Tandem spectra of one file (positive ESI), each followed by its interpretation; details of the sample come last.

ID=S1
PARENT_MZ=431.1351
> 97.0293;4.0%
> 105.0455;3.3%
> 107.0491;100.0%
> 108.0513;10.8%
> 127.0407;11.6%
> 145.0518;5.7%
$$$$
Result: Likely formula C22H24O10 ([M+H-H2O]+, ion C22H23O9+). tR 232 s.
Peak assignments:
107.0491: C7H7O+
Chance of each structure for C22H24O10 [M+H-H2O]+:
O=C(Cc1ccc(O)cc1)OC1C(O)C(O)C(OC(=O)Cc2ccc(O)cc2)C(O)C1O 0.08
O=C(Cc1ccc(O)cc1)OC1C(O)C(O)C(O)C(O)C1OC(=O)Cc1ccc(O)cc1 0.04
other 0.88

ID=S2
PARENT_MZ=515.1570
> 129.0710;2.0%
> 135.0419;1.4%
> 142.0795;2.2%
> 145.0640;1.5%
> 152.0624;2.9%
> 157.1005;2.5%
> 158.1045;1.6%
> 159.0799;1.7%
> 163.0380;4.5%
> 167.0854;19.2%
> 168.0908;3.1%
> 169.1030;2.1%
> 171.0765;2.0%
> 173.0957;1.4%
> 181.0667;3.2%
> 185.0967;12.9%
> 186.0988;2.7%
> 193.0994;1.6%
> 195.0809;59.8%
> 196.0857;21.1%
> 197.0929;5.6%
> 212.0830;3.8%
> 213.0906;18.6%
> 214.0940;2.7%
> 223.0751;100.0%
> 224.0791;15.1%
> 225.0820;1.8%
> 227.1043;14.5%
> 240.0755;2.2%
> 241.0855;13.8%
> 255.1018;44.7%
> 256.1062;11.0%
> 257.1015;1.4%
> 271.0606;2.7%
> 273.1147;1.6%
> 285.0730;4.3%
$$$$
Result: Ion formula probably C26H27O11+. This scan alone may not settle the call. tR 262 s.
Peak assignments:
255.1018: C16H15O3+
241.0855: C15H13O3+
223.0751: C15H11O2+
213.0906: C14H13O2+
195.0809: C14H11O+
185.0967: C13H13O+
167.0854: C13H11+
163.0380: C9H7O3+
Chance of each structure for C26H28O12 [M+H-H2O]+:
COc1cc(C=CC(=O)OC2C(O)C(O)C(O)C(OC(=O)C=Cc3ccc(O)c(OC)c3)C2O)ccc1O 0.06
COc1cc(C=CC(=O)OC2C(O)C(O)C(OC(=O)C=Cc3ccc(O)c(OC)c3)C(O)C2O)ccc1O 0.04
other 0.90

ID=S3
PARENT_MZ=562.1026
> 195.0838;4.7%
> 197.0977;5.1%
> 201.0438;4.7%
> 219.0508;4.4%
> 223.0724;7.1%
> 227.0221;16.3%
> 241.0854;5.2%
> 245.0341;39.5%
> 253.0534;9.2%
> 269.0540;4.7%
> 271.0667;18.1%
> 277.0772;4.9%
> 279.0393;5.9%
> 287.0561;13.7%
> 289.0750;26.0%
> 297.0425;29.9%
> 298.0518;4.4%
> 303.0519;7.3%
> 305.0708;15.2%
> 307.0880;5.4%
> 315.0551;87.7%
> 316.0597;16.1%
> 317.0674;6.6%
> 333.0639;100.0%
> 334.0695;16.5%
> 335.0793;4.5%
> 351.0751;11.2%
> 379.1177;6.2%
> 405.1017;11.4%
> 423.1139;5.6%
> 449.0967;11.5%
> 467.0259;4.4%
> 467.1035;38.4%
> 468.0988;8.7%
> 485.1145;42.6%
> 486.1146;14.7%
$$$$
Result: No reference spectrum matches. Ranked ion formulas (unconfirmed): C25H24NO12S+ 0.26. tR 274 s.

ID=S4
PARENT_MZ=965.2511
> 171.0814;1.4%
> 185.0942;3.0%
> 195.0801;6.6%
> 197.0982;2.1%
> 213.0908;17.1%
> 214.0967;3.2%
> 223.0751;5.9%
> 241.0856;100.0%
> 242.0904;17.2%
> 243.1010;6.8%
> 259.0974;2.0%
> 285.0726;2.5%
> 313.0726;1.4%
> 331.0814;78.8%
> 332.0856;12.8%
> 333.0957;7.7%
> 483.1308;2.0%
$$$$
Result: [2M+H]+ of C25H22O10; a weak lead is lactucopicrin, C=C1C(=O)OC2C3C(COC(=O)C(=O)O)=CC(=O)C3=C(C)CC(OC(=O)Cc3ccc(O)cc3)C12 or something close to it. Another ion of the same compound would help confirm this. tR 274 s.
Peak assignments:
333.0957: C17H17O7+
331.0814: C17H15O7+
243.1010: C15H15O3+
241.0856: C15H13O3+
223.0751: C15H11O2+
213.0908: C14H13O2+
195.0801: C14H11O+

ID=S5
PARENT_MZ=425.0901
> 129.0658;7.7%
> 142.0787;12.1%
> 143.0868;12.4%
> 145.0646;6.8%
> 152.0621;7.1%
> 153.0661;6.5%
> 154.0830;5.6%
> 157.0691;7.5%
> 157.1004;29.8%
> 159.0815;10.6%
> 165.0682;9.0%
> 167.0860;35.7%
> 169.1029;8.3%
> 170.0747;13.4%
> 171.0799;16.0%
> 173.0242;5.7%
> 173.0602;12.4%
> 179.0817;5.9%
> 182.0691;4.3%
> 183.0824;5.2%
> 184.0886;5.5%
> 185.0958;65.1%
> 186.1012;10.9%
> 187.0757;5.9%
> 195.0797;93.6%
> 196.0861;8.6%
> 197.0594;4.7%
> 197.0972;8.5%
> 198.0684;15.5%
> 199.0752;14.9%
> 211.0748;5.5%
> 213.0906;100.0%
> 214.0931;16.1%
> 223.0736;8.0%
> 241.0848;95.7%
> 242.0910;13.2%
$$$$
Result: Ion formula probably C19H21O9S+. tR 281 s.
Peak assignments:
241.0848: C15H13O3+ (loss of C4H8O6S)
213.0906: C14H13O2+
211.0748: C14H11O2+
199.0752: C13H11O2+
198.0684: C13H10O2+•
197.0972: C14H13O+
197.0594: C13H9O2+
195.0797: C14H11O+
187.0757: C12H11O2+
185.0958: C13H13O+
173.0602: C11H9O2+
171.0799: C12H11O+
167.0860: C13H11+
159.0815: C11H11O+
157.1004: C12H13+
157.0691: C8H13OS+
145.0646: C10H9O+
142.0787: C11H10+•

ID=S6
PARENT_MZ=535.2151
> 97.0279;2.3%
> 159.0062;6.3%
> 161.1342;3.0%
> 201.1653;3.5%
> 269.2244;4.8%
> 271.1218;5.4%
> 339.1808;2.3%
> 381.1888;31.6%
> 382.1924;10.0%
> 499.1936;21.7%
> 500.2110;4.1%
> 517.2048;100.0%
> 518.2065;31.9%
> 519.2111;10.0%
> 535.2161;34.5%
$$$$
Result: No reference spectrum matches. Formula: undetermined. Mass differences fit H2O to 517.2048, 2 H2O to 499.1936. tR 310 s.

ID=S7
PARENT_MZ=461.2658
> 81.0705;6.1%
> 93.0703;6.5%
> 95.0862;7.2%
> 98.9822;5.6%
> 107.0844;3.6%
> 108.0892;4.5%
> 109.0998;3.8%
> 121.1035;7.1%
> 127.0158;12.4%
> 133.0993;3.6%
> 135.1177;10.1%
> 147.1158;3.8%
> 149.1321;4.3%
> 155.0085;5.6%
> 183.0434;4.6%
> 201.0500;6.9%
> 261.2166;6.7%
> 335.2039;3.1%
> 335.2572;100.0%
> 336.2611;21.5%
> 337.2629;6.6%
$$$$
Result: [M+H]+ of C23H41O7P; a weak lead is CCC=CCC=CCC=CCCCCCCCC(=O)OCC(O)COP(=O)(O)OCC or something close to it. Class: Glycerophospholipids. This scan alone may not settle the call. tR 426 s.
Peak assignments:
335.2572: C21H35O3+ (loss of C2H7O4P)
183.0434: C12H7O2+
149.1321: C11H17+
135.1177: C10H15+
127.0158: C2H8O4P+
95.0862: C7H11+
93.0703: C7H9+
81.0705: C6H9+
Chance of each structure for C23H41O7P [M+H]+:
CCC=CCC=CCC=CCCCCCCCC(=O)OCC(O)COP(=O)(O)OCC 0.35
CCC=CCC=CCC=CCCCCCCCC(=O)OC(CO)COP(=O)(O)OCC (in silico) 0.03
other 0.62

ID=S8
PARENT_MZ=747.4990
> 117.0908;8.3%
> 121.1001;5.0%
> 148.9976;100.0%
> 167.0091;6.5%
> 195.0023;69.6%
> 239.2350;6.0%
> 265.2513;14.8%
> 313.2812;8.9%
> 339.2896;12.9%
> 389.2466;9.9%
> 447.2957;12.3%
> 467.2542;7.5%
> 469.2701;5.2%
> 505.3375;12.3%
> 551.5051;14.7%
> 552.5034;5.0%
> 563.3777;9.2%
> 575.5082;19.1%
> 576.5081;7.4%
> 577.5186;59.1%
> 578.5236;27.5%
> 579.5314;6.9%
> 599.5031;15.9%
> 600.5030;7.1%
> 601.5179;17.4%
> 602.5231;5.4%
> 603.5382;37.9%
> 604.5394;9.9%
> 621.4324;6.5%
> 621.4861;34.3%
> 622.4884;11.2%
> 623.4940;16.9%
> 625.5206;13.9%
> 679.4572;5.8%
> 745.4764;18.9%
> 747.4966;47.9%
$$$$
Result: [M+Na]+ of C41H73O8P; probably CCCCCC=CCC=CCCCCCCCC(=O)OCC(COP(=O)(O)OCC)OC(=O)CCCCCCCC=CCC=CCCCCC or a near isomer. tR 595 s.
Peak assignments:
747.4966: C41H73NaO8P+ (precursor)
625.5206: C39H70NaO4+ (loss of C2H3O4P)
603.5382: C39H71O4+ (loss of C2H2NaO4P)
339.2896: C21H39O3+
195.0023: C3H9NaO6P+
167.0091: C2H9NaO5P+
148.9976: C2H7NaO4P+
117.0908: C6H13O2+
Chance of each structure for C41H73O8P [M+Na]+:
CCCCCC=CCC=CCCCCCCCC(=O)OCC(COP(=O)(O)OCC)OC(=O)CCCCCCCC=CCC=CCCCCC 0.23
CCCCCC=CCC=CCC=CCC=CCCCC(=O)OC(COC(=O)CCCCCCCCCCCCCCC)COP(=O)(O)OCC 0.21
CCC=CCC=CCC=CCC=CCCC(=O)OC(COC(=O)CCCCCCCCCCCCCCCCCCC)COP(=O)(O)OCC 0.05
CCCCC=CCC=CCCCCCCCC(=O)OCC(COP(=O)(O)OCC)OC(=O)CCCCCCCC=CCC=CCCCCCC 0.03
other 0.48

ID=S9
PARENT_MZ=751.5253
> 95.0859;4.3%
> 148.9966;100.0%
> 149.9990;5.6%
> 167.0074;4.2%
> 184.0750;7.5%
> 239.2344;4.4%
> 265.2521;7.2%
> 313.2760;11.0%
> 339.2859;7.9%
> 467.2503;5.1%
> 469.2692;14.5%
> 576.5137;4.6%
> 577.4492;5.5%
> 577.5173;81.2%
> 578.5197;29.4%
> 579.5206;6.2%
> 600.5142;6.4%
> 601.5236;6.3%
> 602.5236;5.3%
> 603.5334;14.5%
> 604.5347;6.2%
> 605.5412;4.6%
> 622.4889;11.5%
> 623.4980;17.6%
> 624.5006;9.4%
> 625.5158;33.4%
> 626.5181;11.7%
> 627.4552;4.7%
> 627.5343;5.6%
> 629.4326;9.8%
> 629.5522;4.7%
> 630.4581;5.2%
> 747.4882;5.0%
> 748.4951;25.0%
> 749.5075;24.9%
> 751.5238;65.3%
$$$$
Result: Likely formula C41H77O8P ([M+Na]+, ion C41H77NaO8P+). Class: Glycerophospholipids. tR 601 s.
Peak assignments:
751.5238: C41H77NaO8P+ (precursor)
629.5522: C39H74NaO4+ (loss of C2H3O4P)
627.5343: C39H72NaO4+ (loss of C2H5O4P)
627.4552: C39H64O4P+ (loss of C2H13NaO4)
339.2859: C19H40NaO3+
313.2760: C19H37O3+
167.0074: C2H9NaO5P+
148.9966: C2H7NaO4P+
95.0859: C7H11+
Chance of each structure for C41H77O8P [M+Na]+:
CCCCCCCCC=CCCCCCCCC(=O)OCC(COP(=O)(O)OCC)OC(=O)CCCCCCCC=CCCCCCCCC 0.30
CCCCCCCCC=CCCCCCCCC(=O)OCC(COP(=O)(OC)OC)OC(=O)CCCCCCCC=CCCCCCCCC 0.07
other 0.63

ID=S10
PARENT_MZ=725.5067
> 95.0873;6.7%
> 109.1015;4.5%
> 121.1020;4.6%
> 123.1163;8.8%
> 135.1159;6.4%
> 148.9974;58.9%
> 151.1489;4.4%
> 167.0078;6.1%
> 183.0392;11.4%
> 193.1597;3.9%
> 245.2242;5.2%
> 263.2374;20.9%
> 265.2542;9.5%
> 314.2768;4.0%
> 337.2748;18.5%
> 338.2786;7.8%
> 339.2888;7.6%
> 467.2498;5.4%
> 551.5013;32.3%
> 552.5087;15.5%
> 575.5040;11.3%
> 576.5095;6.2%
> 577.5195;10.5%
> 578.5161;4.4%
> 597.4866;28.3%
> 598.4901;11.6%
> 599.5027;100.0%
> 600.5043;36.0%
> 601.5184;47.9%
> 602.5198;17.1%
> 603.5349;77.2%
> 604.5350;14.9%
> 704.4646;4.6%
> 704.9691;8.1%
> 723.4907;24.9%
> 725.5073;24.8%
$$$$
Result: Likely formula C41H73O8P ([M+H]+, ion C41H74O8P+). This scan alone may not settle the call. tR 608 s.
Peak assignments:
725.5073: C41H74O8P+ (precursor)
603.5349: C39H71O4+ (loss of C2H3O4P)
601.5184: C39H69O4+ (loss of C2H5O4P)
599.5027: C39H67O4+ (loss of C2H7O4P)
577.5195: C37H69O4+ (loss of C4H5O4P)
575.5040: C37H67O4+ (loss of C4H7O4P)
551.5013: C35H67O4+ (loss of C6H7O4P)
339.2888: C21H39O3+
337.2748: C21H37O3+
265.2542: C18H33O+
263.2374: C18H31O+
151.1489: C11H19+
135.1159: C10H15+
123.1163: C9H15+
121.1020: C9H13+
109.1015: C8H13+
Chance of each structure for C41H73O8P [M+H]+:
CCCCCC=CCC=CCCCCCCCC(=O)OCC(COP(=O)(O)OCC)OC(=O)CCCCCCCC=CCC=CCCCCC 0.30
CCC=CCC=CCC=CCCCCCCCCCC(=O)OC(COC(=O)CCCCCCCC=CCCCCCC)COP(=O)(O)OCC 0.06
other 0.64

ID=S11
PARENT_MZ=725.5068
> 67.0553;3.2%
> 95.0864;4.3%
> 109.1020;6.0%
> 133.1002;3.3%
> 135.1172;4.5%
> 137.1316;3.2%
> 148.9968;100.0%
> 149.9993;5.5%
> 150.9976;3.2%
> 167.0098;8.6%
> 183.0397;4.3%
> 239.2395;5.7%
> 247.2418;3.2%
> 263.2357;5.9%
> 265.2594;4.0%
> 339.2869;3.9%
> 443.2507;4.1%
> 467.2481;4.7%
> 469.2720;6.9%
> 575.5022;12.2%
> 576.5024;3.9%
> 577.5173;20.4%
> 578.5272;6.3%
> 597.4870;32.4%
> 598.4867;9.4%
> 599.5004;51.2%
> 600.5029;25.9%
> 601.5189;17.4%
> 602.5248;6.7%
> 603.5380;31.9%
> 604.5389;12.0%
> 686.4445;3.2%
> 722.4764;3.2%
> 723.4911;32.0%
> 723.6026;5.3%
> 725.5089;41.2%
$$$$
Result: Likely formula C39H75O8P ([M+Na]+, ion C39H75NaO8P+). tR 685 s.
Peak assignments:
725.5089: C39H75NaO8P+ (precursor)
601.5189: C37H70NaO4+ (loss of C2H5O4P)
599.5004: C37H68NaO4+ (loss of C2H7O4P)
469.2720: C23H43NaO6P+
443.2507: C21H41NaO6P+
148.9968: C2H7NaO4P+
135.1172: C10H15+
109.1020: C8H13+
95.0864: C7H11+
Chance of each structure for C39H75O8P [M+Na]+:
1-palmitoyl-2-oleoyl-glycero-3-phosphoethanol, CCCCCCCCC=CCCCCCCCC(=O)OC(COC(=O)CCCCCCCCCCCCCCC)COP(=O)(O)OCC 0.30
CCCCCCCCC=CCCCCCCCC(=O)OCC(COP(=O)(O)OCC)OC(=O)CCCCCCCCCCCCCCC 0.11
other 0.59

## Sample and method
Source given for the study: food metagenome
Acquired on: maXis
Material: lettuce
Method: dilution 1x
Title: GFOP - subsets - Qemistree
